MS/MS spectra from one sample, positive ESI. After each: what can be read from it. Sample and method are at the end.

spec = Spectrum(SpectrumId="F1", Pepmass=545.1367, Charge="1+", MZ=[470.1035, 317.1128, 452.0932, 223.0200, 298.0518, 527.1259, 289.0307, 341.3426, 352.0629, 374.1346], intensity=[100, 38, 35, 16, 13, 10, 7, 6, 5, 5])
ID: Likely formula C21H28N4O9S2 ([M+H]+, ion C21H29N4O9S2+). Class: Carboxylic acids and derivatives. tR 274 s.
Possible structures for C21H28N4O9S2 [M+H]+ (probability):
- NC(CSSCC(NC(=O)CCC(NC(=O)Cc1ccccc1)C(=O)O)C(=O)NCC(=O)O)C(=O)O (in silico) (0.17)
- other (0.83)

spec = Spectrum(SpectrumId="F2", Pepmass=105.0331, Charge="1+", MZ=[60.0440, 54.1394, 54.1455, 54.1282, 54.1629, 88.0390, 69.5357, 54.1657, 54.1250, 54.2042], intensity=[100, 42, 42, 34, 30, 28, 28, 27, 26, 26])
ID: Tentative composition C7H5O+. Possibly formed in the source. Much of the strong signal is not assigned to this ion. tR 260 s.

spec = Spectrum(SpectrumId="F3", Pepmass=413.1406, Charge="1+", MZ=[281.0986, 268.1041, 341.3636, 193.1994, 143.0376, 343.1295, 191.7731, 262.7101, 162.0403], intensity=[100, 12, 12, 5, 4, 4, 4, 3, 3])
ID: Main product ions: 281.0986 C10H13N6O4+, 268.1041 C10H14N5O4+. [M+H]+ of C15H20N6O8; best candidate, uncertain: N6-Threonylcarbamoyladenosine, CC(O)C(NC(=O)Nc1ncnc2c1ncn2C1OC(CO)C(O)C1O)C(=O)O. Class: Purine nucleosides. tR 258 s.
Possible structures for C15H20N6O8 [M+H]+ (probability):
- N6-Threonylcarbamoyladenosine, CC(O)C(NC(=O)Nc1ncnc2c1ncn2C1OC(CO)C(O)C1O)C(=O)O (0.50)
- CC(O)C(NC(=O)Nc1ncnc2c1ncn2C1(CO)OCC(O)C1O)C(=O)O (0.07)
- CC(O)C(NC(=O)Nc1ncnc2c1ncn2C1(O)COC(CO)C1O)C(=O)O (0.07)
- other (0.36)

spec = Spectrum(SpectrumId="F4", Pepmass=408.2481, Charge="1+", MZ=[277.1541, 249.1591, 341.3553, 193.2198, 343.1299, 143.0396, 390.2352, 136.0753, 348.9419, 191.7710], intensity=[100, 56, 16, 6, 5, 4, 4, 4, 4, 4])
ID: Likely formula C21H33N3O5 ([M+H]+, ion C21H34N3O5+). A better scan would help confirm this. tR 355 s.
Possible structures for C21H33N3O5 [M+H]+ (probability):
- Neurotensin 11-13, CCC(C)C(NC(=O)C(N)Cc1ccc(O)cc1)C(=O)NC(CC(C)C)C(=O)O (0.12)
- Tyr-Leu-Leu, CC(C)CC(NC(=O)C(CC(C)C)NC(=O)C(N)Cc1ccc(O)cc1)C(=O)O (0.05)
- CCC(C)C(NC(=O)C(NC(=O)C(O)C(N)Cc1ccccc1)C(C)C)C(=O)O (0.05)
- Leu-Tyr-Leu, CC(C)CC(N)C(=O)NC(Cc1ccc(O)cc1)C(=O)NC(CC(C)C)C(=O)O (0.04)
- Tyr-Leu-Ile, CCC(C)C(NC(=O)C(CC(C)C)NC(=O)C(N)Cc1ccc(O)cc1)C(=O)O (0.03)
- other (0.71)

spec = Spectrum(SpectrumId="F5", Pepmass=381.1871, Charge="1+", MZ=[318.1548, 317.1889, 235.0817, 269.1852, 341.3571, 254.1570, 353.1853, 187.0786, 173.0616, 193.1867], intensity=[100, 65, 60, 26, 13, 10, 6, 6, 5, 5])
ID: Ranked ion formulas (unconfirmed): C16H33N2O4S2+, score 0.27. tR 277 s.

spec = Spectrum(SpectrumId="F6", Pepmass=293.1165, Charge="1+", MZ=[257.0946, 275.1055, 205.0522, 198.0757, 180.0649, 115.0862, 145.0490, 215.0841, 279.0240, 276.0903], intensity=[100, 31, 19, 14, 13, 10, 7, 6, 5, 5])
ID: Likely formula C19H16O3 ([M+H]+, ion C19H17O3+). A better scan would help confirm this. tR 295 s.
Possible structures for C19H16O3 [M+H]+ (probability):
- Cc1cc2ccccc2c2ccc3c(c12)C1OC1C(O)C3O (0.14)
- Cc1cc2c3c(ccc2c2ccccc12)C(O)C(O)C1OC31 (0.09)
- Cc1c2ccccc2cc2c3c(ccc12)C(O)C(O)C1OC31 (0.04)
- Cc1cc2c(c3ccc4ccccc4c13)C1OC1C(O)C2O (0.03)
- other (0.70)

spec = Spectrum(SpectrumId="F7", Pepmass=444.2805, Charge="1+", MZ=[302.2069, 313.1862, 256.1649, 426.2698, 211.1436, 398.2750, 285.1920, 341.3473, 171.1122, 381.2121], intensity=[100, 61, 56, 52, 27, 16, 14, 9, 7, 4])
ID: Peaks explained: 313.1862 C14H25N4O4+, 302.2069 C14H28N3O4+, 256.1649 C12H22N3O3+. Likely formula C20H37N5O6 ([M+H]+, ion C20H38N5O6+). tR 339 s.

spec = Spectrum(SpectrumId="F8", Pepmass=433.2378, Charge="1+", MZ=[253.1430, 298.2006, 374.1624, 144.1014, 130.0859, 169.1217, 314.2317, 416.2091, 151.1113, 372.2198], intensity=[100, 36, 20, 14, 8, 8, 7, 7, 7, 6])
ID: Tentative composition C20H37N2O6S+. A better scan would help confirm this. tR 343 s.

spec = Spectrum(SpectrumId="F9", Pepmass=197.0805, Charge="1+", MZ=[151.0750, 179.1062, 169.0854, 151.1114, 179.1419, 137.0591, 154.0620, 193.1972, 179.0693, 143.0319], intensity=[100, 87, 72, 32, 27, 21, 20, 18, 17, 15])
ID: Likely formula C10H12O4 ([M+H]+, ion C10H13O4+). tR 385 s.
Possible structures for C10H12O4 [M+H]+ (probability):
- Cantharidin, CC12C(=O)OC(=O)C1(C)C1CCC2O1 (0.43)
- other (0.57)

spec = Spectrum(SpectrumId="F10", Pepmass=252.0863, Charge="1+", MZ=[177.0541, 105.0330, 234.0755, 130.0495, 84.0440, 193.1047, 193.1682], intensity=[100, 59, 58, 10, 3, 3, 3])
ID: [M+H]+ of C12H13NO5; a weak lead is 2-(phenylcarbonylamino)pentanedioic acid, O=C(O)CCC(NC(=O)c1ccccc1)C(=O)O or something close to it. tR 311 s.
Possible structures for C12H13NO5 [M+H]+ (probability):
- 2-(phenylcarbonylamino)pentanedioic acid, O=C(O)CCC(NC(=O)c1ccccc1)C(=O)O (0.32)
- other (0.68)

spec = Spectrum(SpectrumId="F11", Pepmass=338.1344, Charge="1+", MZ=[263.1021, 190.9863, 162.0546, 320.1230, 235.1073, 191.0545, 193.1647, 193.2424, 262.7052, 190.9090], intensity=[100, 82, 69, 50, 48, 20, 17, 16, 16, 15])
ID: Peaks explained: 263.1021 C13H15N2O4+, 162.0546 C9H8NO2+. Likely formula C15H19N3O6 ([M+H]+, ion C15H20N3O6+). tR 241 s.
Possible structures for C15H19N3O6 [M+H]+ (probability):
- Phe-Asp-Gly, NC(Cc1ccccc1)C(=O)NC(CC(=O)O)C(=O)NCC(=O)O (0.09)
- Asp-Phe-Gly, NC(CC(=O)O)C(=O)NC(Cc1ccccc1)C(=O)NCC(=O)O (0.06)
- O=C(O)CNC(=O)CCCCC(=O)NCc1ccc([N+](=O)[O-])cc1 (in silico) (0.03)
- other (0.82)

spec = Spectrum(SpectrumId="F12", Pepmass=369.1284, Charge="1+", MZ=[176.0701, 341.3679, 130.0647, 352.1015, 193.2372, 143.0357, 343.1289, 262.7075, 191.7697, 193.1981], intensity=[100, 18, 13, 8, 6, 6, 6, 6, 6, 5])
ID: Tentative composition C16H21N2O8+. A better scan would help confirm this. tR 338 s.
Possible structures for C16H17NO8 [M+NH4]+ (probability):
- Indolylacetylglucuronide, O=C(Cc1c[nH]c2ccccc12)OC1OC(C(=O)O)C(O)C(O)C1O (0.14)
- O=C(O)Cc1cn(C2OC(C(=O)O)C(O)C(O)C2O)c2ccccc12 (in silico) (0.04)
- other (0.82)

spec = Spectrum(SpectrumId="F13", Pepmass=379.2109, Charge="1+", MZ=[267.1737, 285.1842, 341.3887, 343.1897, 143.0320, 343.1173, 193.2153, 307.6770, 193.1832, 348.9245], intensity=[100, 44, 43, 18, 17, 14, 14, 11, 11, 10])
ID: [M+H]+ of C21H30O6; a weak lead is 6-beta-Hydroxycortisol, CC12CCC(=O)C=C1C(O)CC1C2C(O)CC2(C)C1CCC2(O)C(=O)CO or something close to it. Class: Steroids and steroid derivatives. tR 386 s.
Possible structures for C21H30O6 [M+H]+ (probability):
- 6-beta-Hydroxycortisol, CC12CCC(=O)C=C1C(O)CC1C2C(O)CC2(C)C1CCC2(O)C(=O)CO (0.43)
- COC(=O)OC1CCC2(C)C(=CC(O)C3C4CCC(=O)C4(C)CC(O)C32)C1 (0.11)
- CC12CCC(=O)C=C1CCC1C2C(O)CC2(C)C1CCC2(O)C(=O)C(O)O (0.06)
- CC12CC(O)C(=O)C=C1CCC1C2C(O)CC2(C)C1CCC2(O)C(=O)CO (0.04)
- other (0.36)

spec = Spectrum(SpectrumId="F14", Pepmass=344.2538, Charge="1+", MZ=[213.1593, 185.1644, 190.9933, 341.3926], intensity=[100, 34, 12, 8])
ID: Fragments: 213.1593 C11H21N2O2+, 185.1644 C10H21N2O+. Tentative composition C17H34N3O4+. tR 348 s.
Possible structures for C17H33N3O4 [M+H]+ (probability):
- Val-Ile-Ile, CCC(C)C(NC(=O)C(NC(=O)C(N)C(C)C)C(C)CC)C(=O)O (0.06)
- Ile-Val-Leu, CCC(C)C(N)C(=O)NC(C(=O)NC(CC(C)C)C(=O)O)C(C)C (0.04)
- other (0.90)

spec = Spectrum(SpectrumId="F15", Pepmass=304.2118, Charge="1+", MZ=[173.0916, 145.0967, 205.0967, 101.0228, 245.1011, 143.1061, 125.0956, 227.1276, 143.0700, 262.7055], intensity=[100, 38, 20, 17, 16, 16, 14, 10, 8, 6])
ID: Unassigned. tR 299 s.

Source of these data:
Sample origin: Homo sapiens
MS platform: LTQ Orbitrap
Run details: treatment: bilberry (Vaccinium myrtillus) supplement; time: 48 h; method: positive ionization, DDA, LTQ Orbitrap; material: urine
Dataset: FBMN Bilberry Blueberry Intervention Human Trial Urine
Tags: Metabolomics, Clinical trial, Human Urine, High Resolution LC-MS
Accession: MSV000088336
